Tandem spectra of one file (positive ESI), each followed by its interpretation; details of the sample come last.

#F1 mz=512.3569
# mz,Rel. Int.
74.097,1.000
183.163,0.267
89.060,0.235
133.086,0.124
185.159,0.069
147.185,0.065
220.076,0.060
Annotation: Low-mass fragments fit 133.086 C6H13O3+, 89.060 C4H9O2+, 74.097 C4H12N+. Ranked ion formulas (unconfirmed): C28H50NO7+ (score 0.17, explains 63%). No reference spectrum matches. Retention time: 659 s.

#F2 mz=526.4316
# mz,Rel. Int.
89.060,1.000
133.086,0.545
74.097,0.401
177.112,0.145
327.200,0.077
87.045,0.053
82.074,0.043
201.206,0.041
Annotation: Tentative composition C27H60NO8+. Likely class: Organooxygen compounds. Estimated probability 0.62. Retention time: 660 s.
Peak formulas, by exact mass: 87.045 = C4H7O2+

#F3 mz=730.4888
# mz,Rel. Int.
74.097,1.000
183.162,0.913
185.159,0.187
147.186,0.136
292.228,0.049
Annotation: Ranked ion formulas (unconfirmed): C42H68NO9+ (score 0.52, explains 59%). The first would be C42H67NO9 as [M+H]+. Under C42H68NO9+: fragments: 292.228 C18H30NO2+, 74.097 C4H12N+. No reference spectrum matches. Retention time: 663 s.

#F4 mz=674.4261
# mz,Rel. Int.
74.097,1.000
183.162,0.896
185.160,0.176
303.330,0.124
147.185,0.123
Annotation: Low-mass fragments fit 74.097 C4H12N+. Ranked ion formulas (unconfirmed): C38H60NO9+ (score 0.35, explains 56%). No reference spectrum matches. Retention time: 665 s.

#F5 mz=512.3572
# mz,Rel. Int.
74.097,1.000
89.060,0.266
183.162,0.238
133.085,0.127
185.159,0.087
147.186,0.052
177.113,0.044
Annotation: Low-mass fragments fit 89.060 C4H9O2+, 74.097 C4H12N+. Ranked ion formulas (unconfirmed): C28H50NO7+ (score 0.19, explains 50%). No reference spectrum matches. Retention time: 665 s.

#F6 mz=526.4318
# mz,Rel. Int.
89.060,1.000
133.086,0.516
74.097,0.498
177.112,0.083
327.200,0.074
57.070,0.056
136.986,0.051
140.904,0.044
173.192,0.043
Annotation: Tentative composition C27H60NO8+. Likely class: Organooxygen compounds. Estimated probability 0.62. Retention time: 666 s.
Peak formulas, by exact mass: 57.070 = C4H9+

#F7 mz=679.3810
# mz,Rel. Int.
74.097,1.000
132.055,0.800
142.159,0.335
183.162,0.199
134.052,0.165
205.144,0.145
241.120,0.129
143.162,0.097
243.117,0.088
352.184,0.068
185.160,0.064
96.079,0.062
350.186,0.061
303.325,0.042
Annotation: Low-mass fragments fit 142.159 C9H20N+, 74.097 C4H12N+. No formula scored well. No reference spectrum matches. Retention time: 667 s.

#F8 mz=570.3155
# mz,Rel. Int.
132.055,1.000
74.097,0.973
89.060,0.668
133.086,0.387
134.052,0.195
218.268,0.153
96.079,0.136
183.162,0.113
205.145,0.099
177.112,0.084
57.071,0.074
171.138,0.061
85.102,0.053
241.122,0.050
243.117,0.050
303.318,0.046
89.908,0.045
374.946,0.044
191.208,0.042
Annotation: Low-mass fragments fit 89.060 C4H9O2+, 85.102 C6H13+, 74.097 C4H12N+. No formula scored well. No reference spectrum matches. Retention time: 670 s.

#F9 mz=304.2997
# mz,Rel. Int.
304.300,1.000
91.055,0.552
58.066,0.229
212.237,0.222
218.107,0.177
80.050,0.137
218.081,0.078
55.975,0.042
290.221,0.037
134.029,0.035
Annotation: [M]+ of C21H38N; a weak lead is Benzododecinium, CCCCCCCCCCCC[N+](C)(C)Cc1ccccc1 or something close to it. A better scan would help confirm this. Estimated probability 0.66. Retention time: 671 s.
Peak formulas, by exact mass: 58.066 = C3H8N+; 80.050 = C5H6N+; 91.055 = C7H7+; 304.300 = C21H38N+ (precursor)
Candidates for C21H38N [M]+, with the chance of each: Benzododecinium, CCCCCCCCCCCC[N+](C)(C)Cc1ccccc1 0.66; Cetylpyridinium, CCCCCCCCCCCCCCCC[n+]1ccccc1 0.05; other 0.29

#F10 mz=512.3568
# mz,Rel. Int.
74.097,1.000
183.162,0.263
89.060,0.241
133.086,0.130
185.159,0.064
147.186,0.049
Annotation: Low-mass fragments fit 133.086 C6H13O3+, 89.060 C4H9O2+, 74.097 C4H12N+. Ranked ion formulas (unconfirmed): C28H50NO7+ (score 0.23, explains 62%). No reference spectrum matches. Retention time: 672 s.

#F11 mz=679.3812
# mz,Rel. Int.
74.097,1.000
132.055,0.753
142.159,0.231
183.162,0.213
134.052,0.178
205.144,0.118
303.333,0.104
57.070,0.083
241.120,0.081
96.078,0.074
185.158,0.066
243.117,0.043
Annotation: Low-mass fragments fit 142.159 C9H20N+, 74.097 C4H12N+, 57.070 C4H9+. No formula scored well. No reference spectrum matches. Retention time: 672 s.

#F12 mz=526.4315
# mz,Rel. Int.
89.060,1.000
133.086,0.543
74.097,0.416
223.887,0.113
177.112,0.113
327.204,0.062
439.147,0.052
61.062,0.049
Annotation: Tentative composition C27H60NO8+. Estimated probability 0.62. Retention time: 673 s.

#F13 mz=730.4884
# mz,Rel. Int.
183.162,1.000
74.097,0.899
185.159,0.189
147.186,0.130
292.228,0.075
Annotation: Ranked ion formulas (unconfirmed): C42H68NO9+ (score 0.53, explains 62%). The first would be C42H67NO9 as [M+H]+. Under C42H68NO9+: fragment formulas: 292.228 C18H30NO2+, 74.097 C4H12N+. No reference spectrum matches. Retention time: 674 s.

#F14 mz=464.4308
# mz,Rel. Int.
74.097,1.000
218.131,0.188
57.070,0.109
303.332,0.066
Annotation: Low-mass fragments fit 74.097 C4H12N+, 57.070 C4H9+. No formula scored well. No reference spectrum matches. Retention time: 674 s.

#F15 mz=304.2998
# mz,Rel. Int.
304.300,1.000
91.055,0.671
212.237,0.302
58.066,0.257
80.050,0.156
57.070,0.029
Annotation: [M]+ of C21H38N; a weak lead is Benzododecinium, CCCCCCCCCCCC[N+](C)(C)Cc1ccccc1 or something close to it. Estimated probability 0.70. Retention time: 676 s.
Peak formulas, by exact mass: 57.070 = C4H9+; 58.066 = C3H8N+; 80.050 = C5H6N+; 91.055 = C7H7+; 212.237 = C14H30N+; 304.300 = C21H38N+ (precursor)
Candidates for C21H38N [M]+, with the chance of each: Benzododecinium, CCCCCCCCCCCC[N+](C)(C)Cc1ccccc1 0.70; Cetylpyridinium, CCCCCCCCCCCCCCCC[n+]1ccccc1 0.06; other 0.24

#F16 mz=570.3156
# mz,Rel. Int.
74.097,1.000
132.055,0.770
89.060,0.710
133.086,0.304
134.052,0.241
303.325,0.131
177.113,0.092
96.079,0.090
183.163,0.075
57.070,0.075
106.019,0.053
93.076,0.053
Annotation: Low-mass fragments fit 133.086 C6H13O3+, 89.060 C4H9O2+, 74.097 C4H12N+, 57.070 C4H9+. Ranked ion formulas (unconfirmed): C27H50NNaO8P+ (score 0.21, explains 72%). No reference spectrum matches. Retention time: 676 s.

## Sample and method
Source given for the study: environmental samples
Acquired on: Q Exactive
Method: LC-MS/MS positive mode, Q Exactive
Material: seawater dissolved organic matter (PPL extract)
Setting: shipboard incubation experiment
Dataset: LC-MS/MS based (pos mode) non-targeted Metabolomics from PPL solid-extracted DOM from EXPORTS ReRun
Tags: dom, EXPORTS, Marine Metabolomics
